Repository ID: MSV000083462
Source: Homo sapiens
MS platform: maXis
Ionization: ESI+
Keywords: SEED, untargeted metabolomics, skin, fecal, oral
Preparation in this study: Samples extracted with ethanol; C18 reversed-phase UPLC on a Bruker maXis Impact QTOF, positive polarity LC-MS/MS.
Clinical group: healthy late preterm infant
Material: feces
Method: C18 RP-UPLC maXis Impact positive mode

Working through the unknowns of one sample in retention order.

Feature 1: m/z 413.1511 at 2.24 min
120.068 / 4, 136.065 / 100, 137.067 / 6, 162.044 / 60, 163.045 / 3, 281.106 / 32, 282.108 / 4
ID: Likely metal adduct ion. Confidence 0.58.

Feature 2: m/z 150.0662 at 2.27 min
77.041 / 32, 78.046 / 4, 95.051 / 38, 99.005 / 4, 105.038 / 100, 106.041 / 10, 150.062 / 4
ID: Likely formula C7H7N3O ([M+H]+, ion C7H8N3O+). Much of the strong signal is not assigned to this ion.

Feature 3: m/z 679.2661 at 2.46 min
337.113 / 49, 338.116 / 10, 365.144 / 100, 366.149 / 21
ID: Formula candidates: C27H43N4O16+ (100% of fragment height). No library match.

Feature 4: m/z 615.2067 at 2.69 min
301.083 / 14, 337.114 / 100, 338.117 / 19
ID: Formula candidates: C29H36NaO13+ (100% of fragment height). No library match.

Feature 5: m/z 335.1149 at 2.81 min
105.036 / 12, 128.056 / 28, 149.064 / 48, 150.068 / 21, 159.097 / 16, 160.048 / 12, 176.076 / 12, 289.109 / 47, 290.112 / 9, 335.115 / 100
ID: Precursor loses CH2O2 to 289.109. Formula: undetermined. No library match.

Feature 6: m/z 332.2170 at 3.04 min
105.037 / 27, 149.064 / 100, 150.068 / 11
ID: Composition C15H30N3O5+; not identified further. A better scan would help confirm this. Much of the strong signal is not assigned to this ion.

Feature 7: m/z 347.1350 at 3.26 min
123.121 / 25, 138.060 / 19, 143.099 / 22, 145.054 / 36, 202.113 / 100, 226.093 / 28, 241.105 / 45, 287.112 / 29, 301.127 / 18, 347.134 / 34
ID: Precursor loses C2H4O2 to 287.112. Formula: undetermined. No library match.

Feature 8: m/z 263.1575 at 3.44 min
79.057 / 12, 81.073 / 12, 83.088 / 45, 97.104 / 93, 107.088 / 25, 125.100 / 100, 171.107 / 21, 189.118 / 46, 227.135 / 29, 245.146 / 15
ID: Precursor loses H2O to 245.146, 2 H2O to 227.135. Formula: undetermined. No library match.

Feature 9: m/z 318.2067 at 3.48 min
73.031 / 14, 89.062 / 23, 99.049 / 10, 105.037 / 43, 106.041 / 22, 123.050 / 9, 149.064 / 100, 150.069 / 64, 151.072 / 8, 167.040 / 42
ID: Composition C19H28NO3+; not identified further. Much of the strong signal is not assigned to this ion.

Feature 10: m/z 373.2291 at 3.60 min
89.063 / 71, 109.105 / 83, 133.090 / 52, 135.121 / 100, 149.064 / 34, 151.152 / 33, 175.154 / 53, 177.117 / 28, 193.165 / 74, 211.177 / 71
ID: Precursor loses C6H10O5 to 211.177, C6H12O6 to 193.165. Formula: undetermined. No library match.

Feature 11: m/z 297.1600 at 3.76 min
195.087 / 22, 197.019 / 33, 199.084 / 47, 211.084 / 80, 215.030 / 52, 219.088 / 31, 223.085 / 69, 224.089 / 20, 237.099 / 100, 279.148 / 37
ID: Likely formula C18H20N2O2 ([M+H]+, ion C18H21N2O2+). Much of the strong signal is not assigned to this ion.

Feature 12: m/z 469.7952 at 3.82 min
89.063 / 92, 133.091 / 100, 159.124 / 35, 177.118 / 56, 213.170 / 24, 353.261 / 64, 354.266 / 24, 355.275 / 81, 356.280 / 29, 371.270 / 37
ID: Formula: undetermined. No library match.

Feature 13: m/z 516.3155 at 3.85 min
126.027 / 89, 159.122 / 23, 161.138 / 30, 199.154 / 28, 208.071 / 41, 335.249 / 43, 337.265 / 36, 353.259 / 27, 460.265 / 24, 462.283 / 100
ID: Precursor loses 3 H2O to 462.283. Formula: undetermined. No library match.

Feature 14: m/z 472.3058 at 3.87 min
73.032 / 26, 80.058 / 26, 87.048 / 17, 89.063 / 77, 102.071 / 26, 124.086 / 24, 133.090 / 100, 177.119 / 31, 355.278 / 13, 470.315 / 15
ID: Formula: undetermined. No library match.

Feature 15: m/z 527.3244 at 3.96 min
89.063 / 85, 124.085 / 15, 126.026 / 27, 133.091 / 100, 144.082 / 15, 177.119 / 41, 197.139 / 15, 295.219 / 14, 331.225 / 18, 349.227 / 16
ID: Fragments with one fitting formula: 144.082 C10H10N+. Formula: undetermined. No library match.

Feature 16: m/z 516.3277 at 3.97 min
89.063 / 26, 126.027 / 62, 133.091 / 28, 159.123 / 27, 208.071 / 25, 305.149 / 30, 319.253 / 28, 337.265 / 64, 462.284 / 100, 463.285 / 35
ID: Fragments with one fitting formula: 159.123 C6H15N4O+. Formula: undetermined. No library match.

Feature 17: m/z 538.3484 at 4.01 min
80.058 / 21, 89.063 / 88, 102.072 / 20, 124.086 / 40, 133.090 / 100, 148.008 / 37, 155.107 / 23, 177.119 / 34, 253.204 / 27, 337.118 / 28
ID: Fragments with one fitting formula: 155.107 C9H15O2+, 124.086 C6H10N3+. Formula: undetermined. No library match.

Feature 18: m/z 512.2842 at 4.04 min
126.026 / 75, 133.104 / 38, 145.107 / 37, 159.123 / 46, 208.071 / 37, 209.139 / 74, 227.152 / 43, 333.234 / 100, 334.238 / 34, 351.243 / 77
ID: Formula: undetermined. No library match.

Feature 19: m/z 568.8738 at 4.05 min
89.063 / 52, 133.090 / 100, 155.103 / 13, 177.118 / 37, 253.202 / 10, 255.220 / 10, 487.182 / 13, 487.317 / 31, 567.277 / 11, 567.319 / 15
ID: Formula: undetermined. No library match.

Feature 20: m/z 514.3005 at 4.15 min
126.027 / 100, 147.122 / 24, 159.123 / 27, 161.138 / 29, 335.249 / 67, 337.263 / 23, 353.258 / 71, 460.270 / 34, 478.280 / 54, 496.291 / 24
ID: Precursor loses H2O to 496.291, 2 H2O to 478.280, 3 H2O to 460.270. Fragments with one fitting formula: 159.123 C6H15N4O+. Formula: undetermined. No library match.

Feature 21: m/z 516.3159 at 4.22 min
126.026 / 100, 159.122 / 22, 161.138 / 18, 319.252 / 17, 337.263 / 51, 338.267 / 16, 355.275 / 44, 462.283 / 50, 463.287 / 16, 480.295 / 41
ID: Precursor loses 2 H2O to 480.295, 3 H2O to 462.283. Formula: undetermined. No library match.

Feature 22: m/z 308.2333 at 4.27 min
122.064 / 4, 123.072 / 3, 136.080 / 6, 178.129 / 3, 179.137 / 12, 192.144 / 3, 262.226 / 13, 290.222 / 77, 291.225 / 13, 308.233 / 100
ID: Precursor loses H2O to 290.222. Formula candidates: C17H30N3O2+ (22% of fragment height). If right, neutral C17H29N3O2, [M+H]+. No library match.

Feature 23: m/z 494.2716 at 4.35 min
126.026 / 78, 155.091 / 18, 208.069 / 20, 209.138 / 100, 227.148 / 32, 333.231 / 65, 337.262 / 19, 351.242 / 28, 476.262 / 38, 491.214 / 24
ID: Precursor loses H2O to 476.262. Formula: undetermined. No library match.

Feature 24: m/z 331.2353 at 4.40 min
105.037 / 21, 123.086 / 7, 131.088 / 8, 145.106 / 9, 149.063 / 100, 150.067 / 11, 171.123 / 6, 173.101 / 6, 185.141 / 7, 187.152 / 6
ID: Fragments with one fitting formula: 171.123 C7H15N4O+. Formula: undetermined. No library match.

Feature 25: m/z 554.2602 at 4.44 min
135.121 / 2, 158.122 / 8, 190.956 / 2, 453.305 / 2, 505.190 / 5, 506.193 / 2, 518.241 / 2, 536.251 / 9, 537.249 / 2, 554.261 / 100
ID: Precursor loses H2O to 536.251. Formula: undetermined. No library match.

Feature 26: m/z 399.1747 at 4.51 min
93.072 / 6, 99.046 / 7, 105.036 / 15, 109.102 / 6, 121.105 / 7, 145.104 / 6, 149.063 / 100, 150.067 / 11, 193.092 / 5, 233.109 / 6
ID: Fragments with one fitting formula: 109.102 C8H13+. Formula candidates: C22H27N2O3S+ (64% of fragment height). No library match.

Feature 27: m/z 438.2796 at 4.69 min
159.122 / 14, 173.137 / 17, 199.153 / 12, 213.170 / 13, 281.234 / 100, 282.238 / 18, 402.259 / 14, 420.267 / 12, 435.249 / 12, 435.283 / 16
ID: Precursor loses 2 H2O to 402.259. Formula candidates: C23H40N3O3S+ (54% of fragment height). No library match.

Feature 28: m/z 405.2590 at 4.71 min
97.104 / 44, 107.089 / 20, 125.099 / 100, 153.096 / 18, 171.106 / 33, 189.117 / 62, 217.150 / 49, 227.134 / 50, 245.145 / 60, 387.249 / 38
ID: Precursor loses H2O to 387.249. Formula: undetermined. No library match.

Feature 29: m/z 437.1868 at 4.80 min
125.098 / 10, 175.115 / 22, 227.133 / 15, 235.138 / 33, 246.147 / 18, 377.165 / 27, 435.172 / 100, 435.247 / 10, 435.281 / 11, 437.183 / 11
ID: Precursor loses C2H4O2 to 377.165. Formula: undetermined. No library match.

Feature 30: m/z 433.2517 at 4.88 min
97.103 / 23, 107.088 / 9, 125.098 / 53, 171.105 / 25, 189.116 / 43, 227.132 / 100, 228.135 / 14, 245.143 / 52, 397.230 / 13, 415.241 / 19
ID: Precursor loses H2O to 415.241, 2 H2O to 397.230. Formula: undetermined. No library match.

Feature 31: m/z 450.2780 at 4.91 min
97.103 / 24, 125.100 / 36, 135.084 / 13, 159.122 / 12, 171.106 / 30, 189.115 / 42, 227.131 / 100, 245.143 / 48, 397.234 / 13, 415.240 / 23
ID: Precursor loses H2O + NH3 to 415.240. Formula: undetermined. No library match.

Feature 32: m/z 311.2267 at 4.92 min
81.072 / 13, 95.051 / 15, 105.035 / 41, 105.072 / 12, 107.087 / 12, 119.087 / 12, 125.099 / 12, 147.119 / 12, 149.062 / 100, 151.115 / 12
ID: Formula: undetermined. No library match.

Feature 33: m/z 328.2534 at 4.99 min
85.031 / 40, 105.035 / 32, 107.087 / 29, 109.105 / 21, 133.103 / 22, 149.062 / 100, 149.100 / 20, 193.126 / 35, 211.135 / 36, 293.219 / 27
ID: Formula: undetermined. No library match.

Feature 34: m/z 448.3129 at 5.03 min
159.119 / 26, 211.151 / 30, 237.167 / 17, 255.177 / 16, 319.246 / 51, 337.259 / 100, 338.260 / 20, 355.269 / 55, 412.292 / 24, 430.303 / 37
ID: Best ion formula, uncertain: C27H43O5+. The selected precursor is its M+1 isotope peak.
